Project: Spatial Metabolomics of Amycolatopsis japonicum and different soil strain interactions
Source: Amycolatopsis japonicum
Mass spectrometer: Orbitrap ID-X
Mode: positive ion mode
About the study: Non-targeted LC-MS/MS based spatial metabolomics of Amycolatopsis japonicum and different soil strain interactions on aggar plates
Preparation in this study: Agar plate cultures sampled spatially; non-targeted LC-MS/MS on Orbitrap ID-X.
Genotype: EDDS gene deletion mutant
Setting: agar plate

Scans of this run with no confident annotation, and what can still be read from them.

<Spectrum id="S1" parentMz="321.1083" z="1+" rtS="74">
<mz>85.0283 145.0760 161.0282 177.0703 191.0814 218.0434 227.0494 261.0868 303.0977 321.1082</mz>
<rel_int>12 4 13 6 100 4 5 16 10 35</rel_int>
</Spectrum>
Best ion formula, uncertain: C15H17N2O6+. Estimated probability 0.69.
Peaks: 321.1082 C15H17N2O6+ (precursor) | 303.0977 C15H15N2O5+ loss of H2O | 261.0868 C13H13N2O4+ loss of C2H4O2 | 218.0434 C11H8NO4+ | 191.0814 C10H11N2O2+ | 177.0703 C14H9+ | 145.0760 C9H9N2+ | 85.0283 C4H5O2+

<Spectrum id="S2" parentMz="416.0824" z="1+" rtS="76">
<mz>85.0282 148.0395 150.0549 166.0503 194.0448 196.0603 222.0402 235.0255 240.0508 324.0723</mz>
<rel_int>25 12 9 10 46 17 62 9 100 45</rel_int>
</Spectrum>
C16H18NO12+; most likely C16H17NO12 as [M+H]+. No structure assigned. Estimated probability 0.84.
Peaks: 240.0508 C10H10NO6+ | 222.0402 C10H8NO5+ | 196.0603 C9H10NO4+ | 194.0448 C9H8NO4+ | 166.0503 C8H8NO3+ | 150.0549 C8H8NO2+ | 148.0395 C8H6NO2+ | 85.0282 C4H5O2+

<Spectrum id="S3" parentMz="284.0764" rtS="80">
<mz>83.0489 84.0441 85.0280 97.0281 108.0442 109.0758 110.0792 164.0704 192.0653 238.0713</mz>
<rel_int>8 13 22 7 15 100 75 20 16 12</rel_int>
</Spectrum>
Best ion formula, uncertain: C12H14NO7+. Much of the strong signal is not assigned to this ion.

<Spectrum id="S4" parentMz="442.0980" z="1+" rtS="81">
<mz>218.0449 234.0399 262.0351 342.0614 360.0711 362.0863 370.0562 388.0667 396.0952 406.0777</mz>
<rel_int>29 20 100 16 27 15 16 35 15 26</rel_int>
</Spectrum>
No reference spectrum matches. No confident formula. Neutral losses: 3 H2O to 388.0667, C6H12O6 to 262.0351.

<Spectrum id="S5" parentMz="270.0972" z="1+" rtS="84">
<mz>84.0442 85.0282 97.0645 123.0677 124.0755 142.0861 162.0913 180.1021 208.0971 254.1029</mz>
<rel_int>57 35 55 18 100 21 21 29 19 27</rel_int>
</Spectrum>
Best ion formula, uncertain: C12H16NO6+. Estimated probability 0.79.
Peaks: 208.0971 C11H14NO3+ loss of CH2O3 | 180.1021 C10H14NO2+ loss of C2H2O4 | 162.0913 C10H12NO+ | 142.0861 C7H12NO2+ | 124.0755 C7H10NO+ | 123.0677 C7H9NO+• | 97.0645 C6H9O+ | 85.0282 C4H5O2+ | 84.0442 C4H6NO+

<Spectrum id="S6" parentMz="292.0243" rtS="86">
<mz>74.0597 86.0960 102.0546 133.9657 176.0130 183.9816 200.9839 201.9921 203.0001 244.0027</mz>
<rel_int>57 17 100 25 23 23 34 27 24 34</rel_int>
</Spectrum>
Likely inorganic or metal-containing ion. This scan alone may not settle the call. Estimated probability 0.78.

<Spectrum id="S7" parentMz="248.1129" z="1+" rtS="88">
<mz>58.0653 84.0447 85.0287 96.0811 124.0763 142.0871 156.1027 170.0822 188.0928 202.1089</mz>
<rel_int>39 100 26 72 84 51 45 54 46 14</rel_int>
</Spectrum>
Best ion formula, uncertain: C10H18NO6+. The call may need more than this one scan. Estimated probability 0.60.
Candidates for C10H17NO6 [M+H]+, with the chance of each: 0.10 CCC(NC(CCC(=O)O)C(=O)O)C(=O)OC (in silico) | 0.90 other
Peaks: 124.0763 C7H10NO+ | 96.0811 C6H10N+ | 85.0287 C4H5O2+ | 84.0447 C4H6NO+ | 58.0653 C3H8N+

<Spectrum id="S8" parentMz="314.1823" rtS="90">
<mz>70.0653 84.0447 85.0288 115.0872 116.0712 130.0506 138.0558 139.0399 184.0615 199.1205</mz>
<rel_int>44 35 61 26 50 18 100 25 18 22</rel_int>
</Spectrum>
C13H24N5O4+; most likely C13H23N5O4 as [M+H]+. No structure assigned. Likely class: Polypeptides. This scan alone may not settle the call. Estimated probability 0.93.
Candidates for C13H23N5O4 [M+H]+, with the chance of each: 0.19 CC(=O)NC(CCCNC(=N)N)C(=O)N1CCCC1C(=O)O (in silico) | 0.81 other
Peaks: 130.0506 C5H8NO3+ | 116.0712 C5H10NO2+ | 115.0872 C5H11N2O+ | 85.0288 C4H5O2+ | 84.0447 C4H6NO+ | 70.0653 C4H8N+

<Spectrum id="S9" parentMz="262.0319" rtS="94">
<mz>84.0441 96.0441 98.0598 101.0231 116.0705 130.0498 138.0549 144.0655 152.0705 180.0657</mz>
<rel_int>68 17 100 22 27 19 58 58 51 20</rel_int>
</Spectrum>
Composition C10H9NNaO6+; not identified further. This ion alone may not settle the call.

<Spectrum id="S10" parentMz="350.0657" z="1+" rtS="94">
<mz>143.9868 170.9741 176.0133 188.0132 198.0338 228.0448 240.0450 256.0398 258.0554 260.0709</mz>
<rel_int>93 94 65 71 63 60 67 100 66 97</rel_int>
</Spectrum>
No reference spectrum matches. No confident formula. Neutral losses: C6H10O5 to 188.0132.

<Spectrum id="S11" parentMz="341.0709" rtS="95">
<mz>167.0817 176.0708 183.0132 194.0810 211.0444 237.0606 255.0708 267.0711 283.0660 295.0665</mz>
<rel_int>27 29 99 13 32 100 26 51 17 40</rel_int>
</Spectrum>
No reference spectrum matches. Tentative formulas, best first: C15H18ClN2O3S+ (score 0.29, explains 88%). Neutral losses: C2H2O3 to 267.0711, C3H2O3 to 255.0708.

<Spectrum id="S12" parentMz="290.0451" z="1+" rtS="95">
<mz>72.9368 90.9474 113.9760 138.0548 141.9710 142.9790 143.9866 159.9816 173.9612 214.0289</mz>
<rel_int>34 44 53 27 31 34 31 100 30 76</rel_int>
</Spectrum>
Likely inorganic or metal-containing ion. Estimated probability 0.65.

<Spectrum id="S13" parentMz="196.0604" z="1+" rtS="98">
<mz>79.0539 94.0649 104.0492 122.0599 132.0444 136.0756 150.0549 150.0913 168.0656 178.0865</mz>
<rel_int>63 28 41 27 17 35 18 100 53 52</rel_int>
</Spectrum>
C9H10NO4+; most likely C9H9NO4 as [M+H]+. No structure assigned. Estimated probability 0.95.
Peaks: 168.0656 C8H10NO3+ loss of CO | 150.0549 C8H8NO2+ loss of CH2O2 | 132.0444 C8H6NO+ loss of CH2O2 + H2O | 122.0599 C7H8NO+ loss of C2H2O3 | 104.0492 C7H6N+ loss of C2H4O4 | 94.0649 C6H8N+ | 79.0539 C6H7+

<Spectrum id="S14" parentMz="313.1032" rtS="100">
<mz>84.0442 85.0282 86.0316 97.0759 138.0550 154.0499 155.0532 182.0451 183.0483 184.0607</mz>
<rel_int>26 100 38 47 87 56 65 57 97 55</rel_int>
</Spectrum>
Composition C13H17N2O7+; not identified further. Likely class: Carboxylic acids and derivatives. This scan alone may not settle the call. Estimated probability 0.97.
Peaks: 184.0607 C8H10NO4+ | 182.0451 C8H8NO4+ | 154.0499 C7H8NO3+ | 138.0550 C7H8NO2+ | 97.0759 C5H9N2+ | 85.0282 C4H5O2+ | 84.0442 C4H6NO+

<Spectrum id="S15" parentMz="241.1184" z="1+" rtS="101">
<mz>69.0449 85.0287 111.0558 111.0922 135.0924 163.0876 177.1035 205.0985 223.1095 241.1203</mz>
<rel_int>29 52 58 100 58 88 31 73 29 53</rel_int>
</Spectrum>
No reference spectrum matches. No confident formula. Low-mass fragments fit 85.0287 C4H5O2+, 69.0449 C3H5N2+.

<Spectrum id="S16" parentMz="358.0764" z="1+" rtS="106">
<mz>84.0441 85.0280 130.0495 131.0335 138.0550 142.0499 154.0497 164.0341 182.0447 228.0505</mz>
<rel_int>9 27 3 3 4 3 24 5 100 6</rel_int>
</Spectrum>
C14H16NO10+; most likely C14H15NO10 as [M+H]+. No structure assigned. Estimated probability 0.74.
Peaks: 228.0505 C9H10NO6+ | 182.0447 C8H8NO4+ | 164.0341 C8H6NO3+ | 154.0497 C7H8NO3+ | 138.0550 C7H8NO2+ | 85.0280 C4H5O2+ | 84.0441 C4H6NO+

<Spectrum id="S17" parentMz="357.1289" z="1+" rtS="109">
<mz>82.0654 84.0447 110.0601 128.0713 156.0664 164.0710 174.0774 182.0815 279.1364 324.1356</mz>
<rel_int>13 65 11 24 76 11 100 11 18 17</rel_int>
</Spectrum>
Best ion formula, uncertain: C15H21N2O8+. This ion alone may not settle the call.

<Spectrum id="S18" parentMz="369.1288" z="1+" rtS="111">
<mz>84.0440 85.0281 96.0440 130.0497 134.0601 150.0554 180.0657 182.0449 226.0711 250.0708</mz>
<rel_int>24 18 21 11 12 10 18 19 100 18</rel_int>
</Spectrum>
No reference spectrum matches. No confident formula. Low-mass fragments fit 130.0497 C5H8NO3+, 96.0440 C5H6NO+, 85.0281 C4H5O2+, 84.0440 C4H6NO+.

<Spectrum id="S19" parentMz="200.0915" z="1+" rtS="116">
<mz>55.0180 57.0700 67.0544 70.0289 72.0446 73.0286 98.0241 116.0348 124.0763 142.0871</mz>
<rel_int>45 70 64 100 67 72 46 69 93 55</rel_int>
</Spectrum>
Composition C9H14NO4+; not identified further. Likely class: Carboxylic acids and derivatives. This scan alone may not settle the call. Estimated probability 0.97.
Peaks: 124.0763 C7H10NO+ loss of C2H4O3 | 116.0348 C4H6NO3+ loss of C5H8O | 98.0241 C4H4NO2+ | 73.0286 C3H5O2+ | 72.0446 C3H6NO+ | 70.0289 C3H4NO+ | 67.0544 C5H7+ | 57.0700 C4H9+ | 55.0180 C3H3O+

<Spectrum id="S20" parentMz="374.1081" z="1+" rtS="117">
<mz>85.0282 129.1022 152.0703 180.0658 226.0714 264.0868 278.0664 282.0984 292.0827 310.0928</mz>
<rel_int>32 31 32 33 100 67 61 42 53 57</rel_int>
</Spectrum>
Best ion formula, uncertain: C15H20NO10+. Estimated probability 0.86.
Peaks: 278.0664 C13H12NO6+ loss of C2H8O4 | 264.0868 C13H14NO5+ | 226.0714 C10H12NO5+ | 180.0658 C9H10NO3+ | 152.0703 C8H10NO2+ | 85.0282 C4H5O2+

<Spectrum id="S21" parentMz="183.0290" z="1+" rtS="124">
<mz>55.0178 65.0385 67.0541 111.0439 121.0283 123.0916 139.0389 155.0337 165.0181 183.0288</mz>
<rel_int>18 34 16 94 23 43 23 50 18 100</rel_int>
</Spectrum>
C8H7O5+; most likely C8H6O5 as [M+H]+. No structure assigned. Estimated probability 0.82.
Peaks: 183.0288 C8H7O5+ (precursor) | 165.0181 C8H5O4+ loss of H2O | 155.0337 C7H7O4+ loss of CO | 139.0389 C7H7O3+ loss of CO2 | 121.0283 C7H5O2+ loss of CH2O3 | 111.0439 C6H7O2+ loss of C2O3 | 67.0541 C5H7+ | 65.0385 C5H5+ | 55.0178 C3H3O+

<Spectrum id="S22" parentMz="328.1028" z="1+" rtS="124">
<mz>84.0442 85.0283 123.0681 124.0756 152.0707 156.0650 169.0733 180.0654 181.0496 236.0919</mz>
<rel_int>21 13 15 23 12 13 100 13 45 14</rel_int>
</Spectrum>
Likely O=C(O)CCC(NC(Cc1ccc(O)c(O)c1)C(=O)O)C(=O)O (C14H17NO8, [M+H]+). Likely class: Carboxylic acids and derivatives. Estimated probability 0.76.
Candidates for C14H17NO8 [M+H]+, with the chance of each: 0.76 O=C(O)CCC(NC(Cc1ccc(O)c(O)c1)C(=O)O)C(=O)O | 0.24 other
Peaks: 236.0919 C12H14NO4+ loss of C2H4O4 | 181.0496 C9H9O4+ (piece *C(Cc1ccc(O)c(O)c1)C(=O)O) | 180.0654 C9H10NO3+ | 169.0733 C8H11NO3+• | 156.0650 C7H10NO3+ | 152.0707 C8H10NO2+ | 124.0756 C7H10NO+ | 123.0681 C7H9NO+• | 85.0283 C4H5O2+ | 84.0442 C4H6NO+

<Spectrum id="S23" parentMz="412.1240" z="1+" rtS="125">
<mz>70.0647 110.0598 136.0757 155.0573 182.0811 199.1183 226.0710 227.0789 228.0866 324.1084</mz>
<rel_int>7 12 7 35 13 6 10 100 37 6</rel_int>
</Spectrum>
C18H22NO10+; most likely C18H21NO10 as [M+H]+. No structure assigned. Estimated probability 0.75.
Peaks: 324.1084 C15H18NO7+ loss of C3H4O3 | 228.0866 C10H14NO5+ | 227.0789 C10H13NO5+• | 226.0710 C10H12NO5+ | 182.0811 C9H12NO3+ | 155.0573 C7H9NO3+• | 136.0757 C8H10NO+ | 110.0598 C6H8NO+ | 70.0647 C4H8N+

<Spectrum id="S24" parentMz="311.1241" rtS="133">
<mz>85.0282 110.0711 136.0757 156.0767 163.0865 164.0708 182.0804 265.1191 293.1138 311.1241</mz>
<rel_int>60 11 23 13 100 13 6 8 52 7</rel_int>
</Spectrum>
Best ion formula, uncertain: C14H19N2O6+. Estimated probability 0.76.
Peaks: 311.1241 C14H19N2O6+ (precursor) | 182.0804 C9H12NO3+ | 164.0708 C9H10NO2+ | 163.0865 C9H11N2O+ | 136.0757 C8H10NO+ | 85.0282 C4H5O2+

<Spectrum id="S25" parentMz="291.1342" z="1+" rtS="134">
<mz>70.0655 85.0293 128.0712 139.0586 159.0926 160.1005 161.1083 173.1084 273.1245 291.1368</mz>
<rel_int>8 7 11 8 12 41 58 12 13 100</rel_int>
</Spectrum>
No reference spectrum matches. No confident formula. Neutral losses: C5H8O4 to 159.0926. Low-mass fragments fit 70.0655 C4H8N+.

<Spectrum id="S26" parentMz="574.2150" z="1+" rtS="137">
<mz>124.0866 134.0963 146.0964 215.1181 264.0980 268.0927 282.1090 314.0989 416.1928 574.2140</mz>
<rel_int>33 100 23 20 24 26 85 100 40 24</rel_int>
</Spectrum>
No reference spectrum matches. No confident formula. Low-mass fragments fit 146.0964 C10H12N+, 134.0963 C9H12N+, 124.0866 C6H10N3+.

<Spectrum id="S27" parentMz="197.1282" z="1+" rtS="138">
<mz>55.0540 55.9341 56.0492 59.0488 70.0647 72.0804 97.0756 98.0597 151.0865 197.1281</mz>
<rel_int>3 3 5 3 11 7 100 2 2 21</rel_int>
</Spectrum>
C10H17N2O2+; most likely C10H16N2O2 as [M+H]+. No structure assigned. Estimated probability 0.88.
Candidates for C10H16N2O2 [M+H]+, with the chance of each: 0.13 [5-(4,5-dimethylimidazol-1-yl)oxolan-2-yl]methanol, Cc1ncn(C2CCC(CO)O2)c1C | 0.87 other
Peaks: 197.1281 C10H17N2O2+ (precursor) | 97.0756 C5H9N2+ | 72.0804 C4H10N+ | 70.0647 C4H8N+ | 56.0492 C3H6N+

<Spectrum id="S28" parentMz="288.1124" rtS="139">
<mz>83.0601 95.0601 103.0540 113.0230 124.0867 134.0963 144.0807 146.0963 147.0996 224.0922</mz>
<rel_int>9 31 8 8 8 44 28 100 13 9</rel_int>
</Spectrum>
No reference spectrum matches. Tentative formulas, best first: C10H18N5O3S+ (score 0.38, explains 92%). Low-mass fragments fit 146.0963 C10H12N+, 144.0807 C10H10N+, 134.0963 C9H12N+, 124.0867 C6H10N3+, 113.0230 C5H5O3+, 103.0540 C8H7+, 95.0601 C5H7N2+, 83.0601 C4H7N2+.

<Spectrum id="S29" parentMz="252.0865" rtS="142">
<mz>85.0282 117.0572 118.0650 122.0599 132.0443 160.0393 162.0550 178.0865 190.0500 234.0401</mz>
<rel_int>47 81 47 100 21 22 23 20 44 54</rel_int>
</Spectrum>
C12H14NO5+; most likely C12H13NO5 as [M+H]+. No structure assigned. Estimated probability 0.84.
Peaks: 190.0500 C10H8NO3+ loss of C2H6O2 | 178.0865 C10H12NO2+ loss of C2H2O3 | 162.0550 C9H8NO2+ loss of C3H6O3 | 160.0393 C9H6NO2+ loss of C3H8O3 | 132.0443 C8H6NO+ | 122.0599 C7H8NO+ | 118.0650 C8H8N+ | 117.0572 C8H7N+• | 85.0282 C4H5O2+

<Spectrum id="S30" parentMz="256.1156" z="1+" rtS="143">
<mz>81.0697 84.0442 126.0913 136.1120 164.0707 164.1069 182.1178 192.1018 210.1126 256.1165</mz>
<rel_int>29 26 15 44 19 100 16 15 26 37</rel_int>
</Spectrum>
Likely Hopantenic acid, CC(C)(CO)C(O)C(=O)NCCCC(=O)O (C10H19NO5, [M+Na]+). Likely class: Carboxylic acids and derivatives. This ion alone may not settle the call. Estimated probability 0.73.
Peaks: 256.1165 C10H19NNaO5+ (precursor) | 182.1178 C10H16NO2+ loss of H3NaO3 | 164.1069 C10H14NO+ loss of H5NaO4 | 164.0707 C9H10NO2+ loss of CH9NaO3 | 136.1120 C9H14N+ | 126.0913 C7H12NO+ | 84.0442 C4H6NO+ | 81.0697 C6H9+

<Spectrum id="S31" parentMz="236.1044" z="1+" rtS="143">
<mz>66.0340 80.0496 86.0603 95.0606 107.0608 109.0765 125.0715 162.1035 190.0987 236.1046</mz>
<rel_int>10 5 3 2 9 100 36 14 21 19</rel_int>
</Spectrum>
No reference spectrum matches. No confident formula. Neutral losses: CH2O2 to 190.0987, C2H2O3 to 162.1035. Low-mass fragments fit 107.0608 C6H7N2+, 66.0340 C4H4N+.

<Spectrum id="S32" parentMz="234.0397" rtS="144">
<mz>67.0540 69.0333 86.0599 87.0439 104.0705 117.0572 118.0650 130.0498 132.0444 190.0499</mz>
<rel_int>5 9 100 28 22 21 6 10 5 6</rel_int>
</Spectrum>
Composition C11H8NO5+; not identified further. This scan alone may not settle the call.

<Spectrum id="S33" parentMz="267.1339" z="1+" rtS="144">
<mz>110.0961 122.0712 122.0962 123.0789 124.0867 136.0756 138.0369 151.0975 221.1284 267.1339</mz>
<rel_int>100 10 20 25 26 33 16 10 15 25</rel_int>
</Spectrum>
C13H19N2O4+; most likely C13H18N2O4 as [M+H]+. No structure assigned. Likely class: Carboxylic acids and derivatives. Estimated probability 0.80.
Peaks: 267.1339 C13H19N2O4+ (precursor) | 221.1284 C12H17N2O2+ loss of CH2O2 | 136.0756 C8H10NO+ | 122.0962 C8H12N+ | 110.0961 C7H12N+

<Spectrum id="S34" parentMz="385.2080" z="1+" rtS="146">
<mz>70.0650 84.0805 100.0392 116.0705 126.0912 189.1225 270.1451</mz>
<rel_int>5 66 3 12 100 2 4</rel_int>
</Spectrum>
Best ion formula, uncertain: C17H29N4O6+. This ion alone may not settle the call. Estimated probability 0.76.
Peaks: 126.0912 C7H12NO+ | 116.0705 C5H10NO2+ | 84.0805 C5H10N+ | 70.0650 C4H8N+
